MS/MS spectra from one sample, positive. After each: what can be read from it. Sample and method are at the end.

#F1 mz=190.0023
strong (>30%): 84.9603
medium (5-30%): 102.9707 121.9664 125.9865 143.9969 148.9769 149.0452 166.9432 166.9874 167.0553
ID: Reads as inorganic or metal-containing ion. (p = 0.80). RT 1.4 min.

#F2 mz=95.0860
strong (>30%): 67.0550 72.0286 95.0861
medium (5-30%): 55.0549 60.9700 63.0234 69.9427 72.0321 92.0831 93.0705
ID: Best ion formula, uncertain: C7H11+. (p = 0.90). RT 1.4 min.
Fragment ions: 55.0549 C4H7+ (loss of C3H4); 67.0550 C5H7+ (loss of C2H4); 95.0861 precursor

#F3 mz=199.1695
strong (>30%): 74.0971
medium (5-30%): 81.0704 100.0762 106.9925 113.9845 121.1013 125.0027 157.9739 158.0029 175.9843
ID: C12H23O2+; most likely C12H22O2 as [M+H]+. No structure assigned. Much of the strong signal is not assigned to this ion. RT 1.4 min.

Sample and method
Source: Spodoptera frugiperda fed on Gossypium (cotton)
Mass spectrometer: Q Exactive
Preparation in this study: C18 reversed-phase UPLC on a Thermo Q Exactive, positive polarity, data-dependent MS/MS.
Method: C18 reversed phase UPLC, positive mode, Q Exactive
Material: larval faeces
Title: Massive Cotton pos gutcontent faeces
MassIVE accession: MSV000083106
